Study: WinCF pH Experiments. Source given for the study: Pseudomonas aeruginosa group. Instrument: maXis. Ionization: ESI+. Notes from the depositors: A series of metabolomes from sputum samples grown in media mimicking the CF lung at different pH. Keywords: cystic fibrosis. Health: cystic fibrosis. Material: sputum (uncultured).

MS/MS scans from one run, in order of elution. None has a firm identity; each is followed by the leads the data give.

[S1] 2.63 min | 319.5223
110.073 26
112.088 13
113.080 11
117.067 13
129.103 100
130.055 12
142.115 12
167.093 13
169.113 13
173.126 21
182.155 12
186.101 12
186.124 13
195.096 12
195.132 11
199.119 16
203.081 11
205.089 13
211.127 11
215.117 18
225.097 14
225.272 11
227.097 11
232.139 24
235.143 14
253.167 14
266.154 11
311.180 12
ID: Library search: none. No confident formula.

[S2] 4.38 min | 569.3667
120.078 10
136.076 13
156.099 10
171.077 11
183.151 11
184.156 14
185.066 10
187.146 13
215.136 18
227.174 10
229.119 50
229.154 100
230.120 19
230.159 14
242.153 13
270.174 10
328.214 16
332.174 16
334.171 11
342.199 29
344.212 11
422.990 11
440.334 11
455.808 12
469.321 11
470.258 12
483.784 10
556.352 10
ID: Tentative composition C27H49N6O7+. This spectrum alone may not be enough to confirm it.
Peaks:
  m/z 136.076 C8H10NO+
  m/z 171.077 C7H11N2O3+
  m/z 184.156 C8H18N5+
  m/z 229.154 C11H21N2O3+
  m/z 242.153 C16H20NO+
  m/z 332.174 C18H24N2O4+•
  m/z 334.171 C12H24N5O6+
  m/z 342.199 C11H28N5O7+
  m/z 344.212 C11H30N5O7+
  m/z 470.258 C21H36N5O7+

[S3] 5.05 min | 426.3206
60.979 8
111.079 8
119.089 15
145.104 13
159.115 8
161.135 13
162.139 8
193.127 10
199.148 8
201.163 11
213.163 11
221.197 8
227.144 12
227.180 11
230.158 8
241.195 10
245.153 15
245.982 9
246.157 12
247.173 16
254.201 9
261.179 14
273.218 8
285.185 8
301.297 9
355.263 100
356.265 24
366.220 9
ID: [M+NH4]+ of C24H40O5; probably cholic acid, CC(CCC(=O)O)C1CCC2C3C(O)CC4CC(O)CCC4(C)C3CC(O)C12C or a near isomer. Class: Steroids and steroid derivatives.
Chance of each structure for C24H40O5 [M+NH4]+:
  cholic acid, CC(CCC(=O)O)C1CCC2C3C(O)CC4CC(O)CCC4(C)C3CC(O)C12C (0.34)
  Muricholic acid, CC(CCC(=O)O)C1CCC2C3C(O)C(O)C4CC(O)CCC4(C)C3CCC12C (0.12)
  CC(CCC(=O)O)C1CC(O)C2C3CCC4CC(O)CCC4(C)C3C(O)CC12C (0.05)
  1beta,3alpha,7alpha-Trihydroxy-5beta-cholan-24-oic Acid, CC(CCC(=O)O)C1CCC2C3C(O)CC4CC(O)CC(O)C4(C)C3CCC12C (0.05)
  1,3,12-Trihydroxycholan-24-oic acid, CC(CCC(=O)O)C1CCC2C3CCC4CC(O)CC(O)C4(C)C3CC(O)C12C (0.04)
  not listed (0.40)
Peaks:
  m/z 199.148 C15H19+
  m/z 201.163 C15H21+
  m/z 213.163 C16H21+
  m/z 227.144 C16H19O+
  m/z 227.180 C17H23+
  m/z 355.263 C24H35O2+

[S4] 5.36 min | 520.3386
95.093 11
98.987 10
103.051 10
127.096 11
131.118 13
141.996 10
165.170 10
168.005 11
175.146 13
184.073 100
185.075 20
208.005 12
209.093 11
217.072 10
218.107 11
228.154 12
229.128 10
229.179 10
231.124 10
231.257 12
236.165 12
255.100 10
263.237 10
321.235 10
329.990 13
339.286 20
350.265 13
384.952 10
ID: Tentative composition C26H51NO7P+.

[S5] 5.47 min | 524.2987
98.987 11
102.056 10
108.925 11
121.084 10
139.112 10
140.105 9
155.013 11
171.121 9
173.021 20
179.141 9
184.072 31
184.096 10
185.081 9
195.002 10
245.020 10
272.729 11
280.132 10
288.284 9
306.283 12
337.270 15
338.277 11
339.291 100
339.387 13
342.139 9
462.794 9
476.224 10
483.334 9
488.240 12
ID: Tentatively the lipid LPS 18:1 (C24H46NO9P, [M+H]+).
Peaks:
  m/z 139.112 C9H15O+
  m/z 173.021 C3H10O6P+
  m/z 184.072 C5H15NO4P+
  m/z 184.096 C9H14NO3+
  m/z 185.081 C9H13O4+
  m/z 245.020 C9H10O6P+
  m/z 339.291 C21H39O3+

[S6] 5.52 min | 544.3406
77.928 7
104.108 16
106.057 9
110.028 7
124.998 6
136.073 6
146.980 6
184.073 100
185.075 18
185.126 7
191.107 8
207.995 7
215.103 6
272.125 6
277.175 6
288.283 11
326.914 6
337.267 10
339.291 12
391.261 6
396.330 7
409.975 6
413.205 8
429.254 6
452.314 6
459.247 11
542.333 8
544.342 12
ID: Probably LPC 20:4 or its isomer PC O-20:4, C28H50NO7P, as [M+H]+.
Peaks:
  m/z 184.073 C5H15NO4P+
  m/z 191.107 C12H15O2+
  m/z 215.103 C7H20O5P+
  m/z 272.125 C9H23NO6P+
  m/z 429.254 C26H38O3P+
  m/z 452.314 C22H47NO6P+
  m/z 544.342 precursor

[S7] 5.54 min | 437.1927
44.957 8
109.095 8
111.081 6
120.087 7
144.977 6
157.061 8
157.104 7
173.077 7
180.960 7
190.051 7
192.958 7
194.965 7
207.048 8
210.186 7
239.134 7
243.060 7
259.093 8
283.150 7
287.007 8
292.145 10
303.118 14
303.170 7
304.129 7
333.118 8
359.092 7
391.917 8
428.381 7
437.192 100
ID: Tentative composition C24H30NaO6+. This scan alone may not settle the call.

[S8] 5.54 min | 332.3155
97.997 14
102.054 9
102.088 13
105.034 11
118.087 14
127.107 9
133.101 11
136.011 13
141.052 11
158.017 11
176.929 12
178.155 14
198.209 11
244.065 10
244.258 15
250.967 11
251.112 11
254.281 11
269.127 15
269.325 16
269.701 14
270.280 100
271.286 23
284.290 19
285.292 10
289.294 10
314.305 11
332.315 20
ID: Tentative composition C19H42NO3+.

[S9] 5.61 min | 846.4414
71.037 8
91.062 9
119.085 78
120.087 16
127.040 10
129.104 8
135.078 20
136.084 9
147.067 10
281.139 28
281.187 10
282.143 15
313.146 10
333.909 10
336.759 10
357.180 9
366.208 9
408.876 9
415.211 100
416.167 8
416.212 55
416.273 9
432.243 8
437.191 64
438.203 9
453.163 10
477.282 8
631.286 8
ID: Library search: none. No confident formula. Fragments with one fitting formula: 119.085 C9H11+.

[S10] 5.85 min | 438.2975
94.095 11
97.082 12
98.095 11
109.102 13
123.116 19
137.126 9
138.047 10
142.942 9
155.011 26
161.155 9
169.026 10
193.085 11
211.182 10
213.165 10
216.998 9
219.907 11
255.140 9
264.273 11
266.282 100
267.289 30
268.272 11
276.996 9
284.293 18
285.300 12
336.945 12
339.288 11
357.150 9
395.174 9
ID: Tentative composition C21H45NO6P+.

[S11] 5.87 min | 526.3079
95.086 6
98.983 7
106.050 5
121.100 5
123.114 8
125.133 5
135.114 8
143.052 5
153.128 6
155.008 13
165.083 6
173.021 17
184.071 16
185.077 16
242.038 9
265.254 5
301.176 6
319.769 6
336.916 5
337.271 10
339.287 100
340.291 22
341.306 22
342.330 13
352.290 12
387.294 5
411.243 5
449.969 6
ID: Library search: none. No confident formula. Fragments with one fitting formula: 106.050 C3H8NO3+, 95.086 C7H11+.

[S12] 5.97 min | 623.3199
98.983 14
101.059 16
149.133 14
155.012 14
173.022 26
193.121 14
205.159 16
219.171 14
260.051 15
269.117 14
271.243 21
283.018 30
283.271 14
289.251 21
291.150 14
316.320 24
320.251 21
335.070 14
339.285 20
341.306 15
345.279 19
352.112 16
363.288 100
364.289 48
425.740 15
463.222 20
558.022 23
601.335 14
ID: Tentatively the lipid LPI 20:3 (C29H51O12P, [M+H]+).
Peaks:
  m/z 98.983 H4O4P+
  m/z 101.059 C5H9O2+
  m/z 149.133 C11H17+
  m/z 173.022 C3H10O6P+
  m/z 193.121 C12H17O2+
  m/z 205.159 C14H21O+
  m/z 260.051 C10H12O8+•
  m/z 269.117 C17H17O3+
  m/z 271.243 C20H31+
  m/z 289.251 C20H33O+
  m/z 320.251 C24H32+•
  m/z 341.306 C21H41O3+
  m/z 345.279 C23H37O2+
  m/z 363.288 C23H39O3+

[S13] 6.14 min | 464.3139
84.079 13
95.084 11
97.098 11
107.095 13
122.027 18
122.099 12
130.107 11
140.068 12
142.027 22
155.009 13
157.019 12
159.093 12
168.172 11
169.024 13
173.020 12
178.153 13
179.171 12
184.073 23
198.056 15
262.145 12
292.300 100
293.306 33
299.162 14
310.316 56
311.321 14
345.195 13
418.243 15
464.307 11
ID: Ion formula C23H47NO6P+; adduct and structure open. This scan alone may not settle the call.

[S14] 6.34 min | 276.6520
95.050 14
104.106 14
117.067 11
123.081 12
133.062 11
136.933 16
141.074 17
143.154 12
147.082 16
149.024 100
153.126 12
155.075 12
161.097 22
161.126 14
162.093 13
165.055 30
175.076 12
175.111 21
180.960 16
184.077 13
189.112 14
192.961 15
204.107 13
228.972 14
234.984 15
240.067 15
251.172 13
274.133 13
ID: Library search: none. No confident formula.

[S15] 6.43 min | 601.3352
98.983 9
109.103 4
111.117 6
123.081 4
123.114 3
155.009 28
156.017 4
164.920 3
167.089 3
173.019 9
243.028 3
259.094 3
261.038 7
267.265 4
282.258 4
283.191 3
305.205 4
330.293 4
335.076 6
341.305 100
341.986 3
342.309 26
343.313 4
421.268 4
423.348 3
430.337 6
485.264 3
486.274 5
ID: Probably LPI 18:0, C27H53O12P, as [M+H]+.
Peaks:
  m/z 98.983 H4O4P+
  m/z 111.117 C8H15+
  m/z 341.305 C21H41O3+
  m/z 421.268 C21H42O6P+

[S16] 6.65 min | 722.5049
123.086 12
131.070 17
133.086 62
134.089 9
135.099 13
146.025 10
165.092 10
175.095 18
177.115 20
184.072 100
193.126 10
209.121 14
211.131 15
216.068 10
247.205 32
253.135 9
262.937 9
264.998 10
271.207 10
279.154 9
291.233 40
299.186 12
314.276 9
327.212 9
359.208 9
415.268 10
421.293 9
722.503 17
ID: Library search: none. No confident formula. Fragments with one fitting formula: 165.092 C10H13O2+, 133.086 C6H13O3+. Often a marker: 133.086 (polyethylene glycol unit); isomers are possible.

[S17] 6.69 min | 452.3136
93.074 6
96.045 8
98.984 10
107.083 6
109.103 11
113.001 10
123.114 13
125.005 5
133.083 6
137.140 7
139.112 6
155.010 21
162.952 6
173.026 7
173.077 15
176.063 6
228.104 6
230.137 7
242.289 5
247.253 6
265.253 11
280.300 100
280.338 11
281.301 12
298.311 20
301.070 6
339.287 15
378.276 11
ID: Tentative composition C22H47NO6P+.
Peaks:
  m/z 96.045 C5H6NO+
  m/z 98.984 H4O4P+
  m/z 139.112 C9H15O+
  m/z 155.010 C3H8O5P+
  m/z 265.253 C18H33O+
  m/z 280.300 C19H38N+
  m/z 298.311 C19H40NO+
  m/z 378.276 C19H41NO4P+

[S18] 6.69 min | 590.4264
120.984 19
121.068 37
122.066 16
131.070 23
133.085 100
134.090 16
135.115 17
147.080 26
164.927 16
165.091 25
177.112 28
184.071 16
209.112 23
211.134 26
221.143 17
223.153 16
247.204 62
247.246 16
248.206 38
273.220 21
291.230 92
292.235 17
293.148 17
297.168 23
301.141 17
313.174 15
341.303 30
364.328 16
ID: Likely formula C31H56O9 ([M+NH4]+, ion C31H60NO9+).
Chance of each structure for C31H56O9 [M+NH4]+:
  CCCCCCCCCc1ccc(OCCOCCOCCOCCOCCOCCOCCOCCO)cc1 (0.44)
  CC(C)CCCCCCc1cccc(OCCOCCOCCOCCOCCOCCOCCOCCO)c1 (0.05)
  CCCCCCCCCc1ccccc1OCCOCCOCCOCCOCCOCCOCCOCCO (0.03)
  not listed (0.48)
Peaks:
  m/z 131.070 C6H11O3+
  m/z 147.080 C10H11O+
  m/z 165.091 C10H13O2+
  m/z 211.134 C12H19O3+
  m/z 223.153 C10H23O5+
  m/z 247.204 C17H27O+
  m/z 273.220 C19H29O+
  m/z 291.230 C19H31O2+
  m/z 297.168 C16H25O5+
  m/z 341.303 C21H41O3+

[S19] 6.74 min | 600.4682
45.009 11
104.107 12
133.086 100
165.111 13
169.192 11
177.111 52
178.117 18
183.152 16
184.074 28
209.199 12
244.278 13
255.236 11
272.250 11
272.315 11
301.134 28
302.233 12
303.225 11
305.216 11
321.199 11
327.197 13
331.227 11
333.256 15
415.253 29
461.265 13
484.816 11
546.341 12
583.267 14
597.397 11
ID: Tentatively Polidocanol, CCCCCCCCCCCCOCCOCCOCCOCCOCCOCCOCCOCCOCCO or a related isomer (C30H62O10, [M+NH4]+).
